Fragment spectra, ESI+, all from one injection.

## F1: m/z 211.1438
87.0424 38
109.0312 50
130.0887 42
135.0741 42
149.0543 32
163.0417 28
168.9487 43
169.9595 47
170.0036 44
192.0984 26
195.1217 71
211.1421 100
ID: Tentative composition C11H19N2O2+. A better scan would help confirm this. Some main peaks are unassigned, so the spectrum may be mixed. tR 156 s.

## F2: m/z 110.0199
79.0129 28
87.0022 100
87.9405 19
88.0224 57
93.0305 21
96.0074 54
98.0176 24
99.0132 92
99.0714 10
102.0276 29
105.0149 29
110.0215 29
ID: Reads as magnesium adduct ion (MgC2H7O2Na+). A better scan would help confirm this. Estimated probability 0.80. tR 138 s.

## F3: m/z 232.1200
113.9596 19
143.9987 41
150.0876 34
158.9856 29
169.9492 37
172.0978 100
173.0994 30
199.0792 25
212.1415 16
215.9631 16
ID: Tentative composition C10H18NO5+. A better scan would help confirm this. Some main peaks are unassigned, so the spectrum may be mixed. tR 113 s.

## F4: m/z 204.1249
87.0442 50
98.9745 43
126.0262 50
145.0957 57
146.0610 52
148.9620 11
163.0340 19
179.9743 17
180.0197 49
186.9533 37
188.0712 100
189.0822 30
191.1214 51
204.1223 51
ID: Fragments with one fitting formula: 87.0442 C4H7O2+. tR 54 s.

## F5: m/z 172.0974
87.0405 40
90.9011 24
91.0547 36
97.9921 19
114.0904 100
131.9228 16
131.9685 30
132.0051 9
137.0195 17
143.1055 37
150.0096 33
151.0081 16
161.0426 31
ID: Tentative composition C8H14NO3+. A better scan would help confirm this. Some main peaks are unassigned, so the spectrum may be mixed. tR 95 s.

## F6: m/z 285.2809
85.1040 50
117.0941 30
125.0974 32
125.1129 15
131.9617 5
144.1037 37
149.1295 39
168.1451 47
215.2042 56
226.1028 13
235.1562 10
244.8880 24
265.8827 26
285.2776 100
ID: Tentative composition C18H37O2+. A better scan would help confirm this. Some main peaks are unassigned, so the spectrum may be mixed. tR 47 s.

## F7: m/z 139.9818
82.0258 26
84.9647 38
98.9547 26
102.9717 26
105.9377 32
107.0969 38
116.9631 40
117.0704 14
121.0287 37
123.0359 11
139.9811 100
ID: Reads as inorganic or metal-containing ion. A better scan would help confirm this. Estimated probability 0.61. tR 136 s.

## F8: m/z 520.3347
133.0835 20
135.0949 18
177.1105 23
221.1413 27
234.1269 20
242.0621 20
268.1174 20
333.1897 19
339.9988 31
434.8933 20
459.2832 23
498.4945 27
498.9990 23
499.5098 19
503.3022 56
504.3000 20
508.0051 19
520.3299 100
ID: Tentative composition C22H50NO12+. Some main peaks are unassigned, so the spectrum may be mixed. tR 169 s.

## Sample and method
Sample origin: Homo sapiens
Instrument: maXis
Method: C18 positive ESI, maXis Q-TOF
Data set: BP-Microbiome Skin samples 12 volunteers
